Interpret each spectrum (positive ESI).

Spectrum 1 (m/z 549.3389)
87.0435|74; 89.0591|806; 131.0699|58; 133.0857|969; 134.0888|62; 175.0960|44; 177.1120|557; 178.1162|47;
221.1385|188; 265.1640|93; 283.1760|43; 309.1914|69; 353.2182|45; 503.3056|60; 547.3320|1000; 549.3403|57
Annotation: Tentative composition C24H51O13+. The selected precursor is its M+2 isotope peak. (p = 0.52). Retention 2.9 min.

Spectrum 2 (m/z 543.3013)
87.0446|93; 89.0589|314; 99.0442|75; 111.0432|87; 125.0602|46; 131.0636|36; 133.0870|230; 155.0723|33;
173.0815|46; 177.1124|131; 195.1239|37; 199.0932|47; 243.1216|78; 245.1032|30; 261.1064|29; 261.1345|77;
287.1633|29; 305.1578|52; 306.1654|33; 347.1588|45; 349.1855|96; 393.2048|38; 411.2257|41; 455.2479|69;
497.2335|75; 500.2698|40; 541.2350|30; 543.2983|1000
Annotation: Tentative composition C24H47O13+. (p = 0.60). Retention 2.8 min.
Annotated peaks: 87.0446 C4H7O2+ | 89.0589 C4H9O2+ | 99.0442 C5H7O2+ | 111.0432 C6H7O2+ | 125.0602 C7H9O2+ | 173.0815 C8H13O4+ | 177.1124 C8H17O4+ | 243.1216 C12H19O5+ | 261.1345 C12H21O6+ | 287.1633 C18H23O3+ | 305.1578 C14H25O7+ | 349.1855 C16H29O8+ | 455.2479 C20H39O11+ | 543.2983 precursor
Ranked candidates for C24H46O13 [M+H]+: CC(=O)OCCOCCOCCOCCOCCOCCOCCOCCOCCOCCOC(C)=O: 12% | O=C(O)CCCCC(=O)OCCOCCOCCOCCOCCOCCOCCOCCOCCO: 9% | something else: 79%

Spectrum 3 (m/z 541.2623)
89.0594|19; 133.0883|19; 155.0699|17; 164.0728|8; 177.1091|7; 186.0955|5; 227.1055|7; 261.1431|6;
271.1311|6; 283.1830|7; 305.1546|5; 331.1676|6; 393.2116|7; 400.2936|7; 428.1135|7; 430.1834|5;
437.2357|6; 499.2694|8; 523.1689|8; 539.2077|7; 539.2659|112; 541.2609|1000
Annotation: Tentative composition C22H46KO12+. Another ion of the same compound would help confirm this. Retention 2.8 min.

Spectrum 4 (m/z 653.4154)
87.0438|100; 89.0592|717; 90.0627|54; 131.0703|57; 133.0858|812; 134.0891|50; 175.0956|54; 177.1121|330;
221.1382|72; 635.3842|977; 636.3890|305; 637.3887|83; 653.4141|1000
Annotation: Low-mass fragments fit 131.0703 C6H11O3+, 89.0592 C4H9O2+, 87.0438 C4H7O2+. Retention 3.1 min.

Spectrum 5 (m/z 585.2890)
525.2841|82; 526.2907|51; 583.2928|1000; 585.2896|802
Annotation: Tentative composition C24H50KO13+. This scan alone may not settle the call. Retention 2.9 min.

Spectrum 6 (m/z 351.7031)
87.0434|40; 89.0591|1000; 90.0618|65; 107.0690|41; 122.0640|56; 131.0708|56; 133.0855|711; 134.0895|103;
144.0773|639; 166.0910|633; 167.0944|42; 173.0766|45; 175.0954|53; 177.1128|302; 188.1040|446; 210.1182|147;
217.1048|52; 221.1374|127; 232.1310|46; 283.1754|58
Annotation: Low-mass fragments fit 131.0708 C6H11O3+, 89.0591 C4H9O2+. Retention 3.1 min.

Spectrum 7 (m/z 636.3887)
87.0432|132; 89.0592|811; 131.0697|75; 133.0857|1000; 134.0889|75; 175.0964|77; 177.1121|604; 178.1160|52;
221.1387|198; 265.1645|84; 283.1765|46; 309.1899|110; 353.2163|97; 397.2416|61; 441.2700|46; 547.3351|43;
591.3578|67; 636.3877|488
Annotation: Low-mass fragments fit 89.0592 C4H9O2+, 87.0432 C4H7O2+. Retention 3.0 min.

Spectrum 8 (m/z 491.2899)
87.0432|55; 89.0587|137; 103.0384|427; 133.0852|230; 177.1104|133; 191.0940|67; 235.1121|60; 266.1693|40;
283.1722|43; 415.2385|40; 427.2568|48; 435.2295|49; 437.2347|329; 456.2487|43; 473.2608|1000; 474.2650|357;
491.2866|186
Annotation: Tentative composition C28H44O5P+. The call may need more than this one scan. Retention 2.8 min.

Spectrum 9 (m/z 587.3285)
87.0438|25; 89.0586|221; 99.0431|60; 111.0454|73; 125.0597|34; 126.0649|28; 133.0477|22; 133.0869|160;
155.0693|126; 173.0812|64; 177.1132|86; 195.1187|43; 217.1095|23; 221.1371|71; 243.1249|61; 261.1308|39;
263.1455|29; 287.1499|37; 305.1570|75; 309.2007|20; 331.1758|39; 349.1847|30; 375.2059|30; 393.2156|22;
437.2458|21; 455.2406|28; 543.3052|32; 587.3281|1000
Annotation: Tentative composition C26H51O14+. This scan alone may not settle the call. (p = 0.79). Retention 2.9 min.
Annotated peaks: 87.0438 C4H7O2+ | 89.0586 C4H9O2+ | 99.0431 C5H7O2+ | 125.0597 C7H9O2+ | 155.0693 C8H11O3+ | 173.0812 C8H13O4+ | 221.1371 C10H21O5+ | 287.1499 C14H23O6+ | 305.1570 C14H25O7+ | 349.1847 C16H29O8+ | 587.3281 precursor
Ranked candidates for C26H50O14 [M+H]+: CC(=O)OCCOCCOCCOCCOCCOCCOCCOCCOCCOCCOCCOC(C)=O: 13% | C=C(C)OC(=O)C(COCCOCCOCCOCCOCCO)OCCOCCOCCOCCOCCO: 10% | COC(=O)CCOCCOCCOCCOCCOCCOCCOCCOCCOCCOCCC(=O)OC: 5% | COC(=O)CCOCCOCCOCCOCCOCCOCCOCCOCCOCCOCCOC(C)=O: 3% | something else: 69%

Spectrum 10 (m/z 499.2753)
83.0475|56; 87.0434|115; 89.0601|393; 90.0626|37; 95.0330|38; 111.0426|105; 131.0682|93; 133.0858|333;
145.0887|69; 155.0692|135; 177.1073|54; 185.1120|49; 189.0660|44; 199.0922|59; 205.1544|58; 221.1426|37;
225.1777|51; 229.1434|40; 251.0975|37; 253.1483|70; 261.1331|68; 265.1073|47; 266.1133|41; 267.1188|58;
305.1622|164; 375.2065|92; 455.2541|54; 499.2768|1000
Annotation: Tentative composition C22H43O12+. This scan alone may not settle the call. (p = 0.76). Retention 2.7 min.
Annotated peaks: 87.0434 C4H7O2+ | 89.0601 C4H9O2+ | 95.0330 C2H7O4+ | 133.0858 C6H13O3+ | 155.0692 C8H11O3+ | 229.1434 C12H21O4+ | 261.1331 C12H21O6+ | 265.1073 C14H17O5+ | 266.1133 C14H18O5+• | 499.2768 precursor
Ranked candidates for C22H42O12 [M+H]+: O=C(CCCCC(=O)OCCOCCOCCOCCO)OCCOCCOCCOCCO: 15% | O=C(O)CCCCC(=O)OCCOCCOCCOCCOCCOCCOCCOCCO: 10% | CC(=O)OCCOCCOCCOCCOCCOCCOCCOCCOCCOC(C)=O: 6% | COC(=O)CCOCCOCCOCCOCCOCCOCCOCCOCCC(=O)OC: 4% | C=C(OC)C(=O)OCCOCCOCCOCCOCCOCCOCCOCCOCCO: 3% | something else: 62%

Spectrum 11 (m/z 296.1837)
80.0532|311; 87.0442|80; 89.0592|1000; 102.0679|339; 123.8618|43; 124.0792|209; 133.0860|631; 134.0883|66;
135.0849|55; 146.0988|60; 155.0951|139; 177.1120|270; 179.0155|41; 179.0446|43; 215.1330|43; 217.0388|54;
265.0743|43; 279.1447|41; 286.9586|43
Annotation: Tentative composition C16H26NO4+. This scan alone may not settle the call. (p = 0.62). Retention 3.0 min.
Annotated peaks: 87.0442 C4H7O2+

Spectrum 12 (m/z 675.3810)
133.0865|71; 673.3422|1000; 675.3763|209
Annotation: Tentative composition C30H59O16+. This scan alone may not settle the call. Much of the strong signal is not assigned to this ion. Retention 3.0 min.

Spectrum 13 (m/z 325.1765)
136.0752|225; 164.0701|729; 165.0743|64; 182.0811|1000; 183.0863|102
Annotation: The ion is C16H25N2O5+. This scan alone may not settle the call. (p = 0.91). Retention 2.8 min.
Annotated peaks: 136.0752 C8H10NO+ | 164.0701 C9H10NO2+ | 182.0811 C9H12NO3+

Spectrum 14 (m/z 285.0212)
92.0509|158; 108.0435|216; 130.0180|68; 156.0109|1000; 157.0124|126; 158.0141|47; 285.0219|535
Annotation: Likely Sulfachloropyridazine, Nc1ccc(S(=O)(=O)Nc2ccc(Cl)nn2)cc1 or a close isomer (C10H9ClN4O2S, [M+H]+). Likely class: Benzene and substituted derivatives. This scan alone may not settle the call. (p = 0.82). Retention 2.8 min.
Annotated peaks: 108.0435 C6H6NO+ | 156.0109 C6H6NO2S+ | 285.0219 precursor
Ranked candidates for C10H9ClN4O2S [M+H]+: Sulfaclozine, Nc1ccc(S(=O)(=O)Nc2cncc(Cl)n2)cc1: 30% | Sulfachloropyridazine, Nc1ccc(S(=O)(=O)Nc2ccc(Cl)nn2)cc1: 23% | sulfachlorpyrazine, Nc1ccc(S(=O)(=O)Nc2cnc(Cl)cn2)cc1: 3% | something else: 44%

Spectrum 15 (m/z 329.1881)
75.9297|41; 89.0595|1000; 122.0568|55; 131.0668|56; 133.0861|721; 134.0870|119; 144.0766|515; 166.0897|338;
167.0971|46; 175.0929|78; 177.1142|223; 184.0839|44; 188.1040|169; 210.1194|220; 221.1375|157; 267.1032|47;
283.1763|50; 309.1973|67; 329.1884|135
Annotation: Tentative composition C19H25N2O3+. This scan alone may not settle the call. (p = 0.74). Retention 3.1 min.

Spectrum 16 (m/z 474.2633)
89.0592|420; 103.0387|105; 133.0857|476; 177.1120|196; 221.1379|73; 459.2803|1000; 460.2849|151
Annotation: Low-mass fragments fit 103.0387 C4H7O3+, 89.0592 C4H9O2+. Retention 2.8 min.

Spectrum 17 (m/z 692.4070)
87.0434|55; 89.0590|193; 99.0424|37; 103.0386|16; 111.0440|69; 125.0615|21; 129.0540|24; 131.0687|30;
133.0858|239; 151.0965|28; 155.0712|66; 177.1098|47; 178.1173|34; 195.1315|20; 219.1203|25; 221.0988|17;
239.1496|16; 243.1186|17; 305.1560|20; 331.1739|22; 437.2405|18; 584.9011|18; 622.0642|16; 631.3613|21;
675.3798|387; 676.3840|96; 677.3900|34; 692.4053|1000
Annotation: Likely formula C30H58O16 ([M+NH4]+, ion C30H62NO16+). (p = 0.90). Retention 3.0 min.
Annotated peaks: 87.0434 C4H7O2+ | 89.0590 C4H9O2+ | 103.0386 C4H7O3+ | 111.0440 C6H7O2+ | 129.0540 C6H9O3+ | 133.0858 C6H13O3+ | 151.0965 C6H15O4+ | 239.1496 C10H23O6+ | 331.1739 C16H27O7+ | 675.3798 C30H59O16+ | 692.4053 precursor
Ranked candidates for C30H58O16 [M+NH4]+: OCCOCCOCCOCCOCCOCCOC1COC2C(OCCOCCOCCOCCOCCOCCO)COC12 (in silico): 8% | O=C(O)CCCCC(=O)OCCOCCOCCOCCOCCOCCOCCOCCOCCOCCOCCOCCO: 4% | O=C(CCCCC(=O)OCCOCCOCCOCCOCCOCCO)OCCOCCOCCOCCOCCOCCO (in silico): 3% | something else: 85%

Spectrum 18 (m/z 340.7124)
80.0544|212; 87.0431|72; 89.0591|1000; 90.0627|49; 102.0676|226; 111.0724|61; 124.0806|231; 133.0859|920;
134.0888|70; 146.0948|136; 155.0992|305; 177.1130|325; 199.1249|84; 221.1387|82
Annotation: Low-mass fragments fit 89.0591 C4H9O2+, 87.0431 C4H7O2+. Retention 3.1 min.

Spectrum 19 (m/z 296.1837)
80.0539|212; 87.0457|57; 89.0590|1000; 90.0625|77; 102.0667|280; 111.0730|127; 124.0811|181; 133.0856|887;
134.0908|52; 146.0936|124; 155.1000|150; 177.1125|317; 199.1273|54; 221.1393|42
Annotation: Tentative composition C16H26NO4+. This scan alone may not settle the call. (p = 0.73). Retention 3.0 min.

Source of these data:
Organism: Homo sapiens
MS platform: maXis
Study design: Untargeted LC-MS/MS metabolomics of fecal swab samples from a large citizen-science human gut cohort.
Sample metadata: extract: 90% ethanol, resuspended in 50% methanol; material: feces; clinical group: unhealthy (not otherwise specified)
Data set: AmericanGut3K dataset
Repository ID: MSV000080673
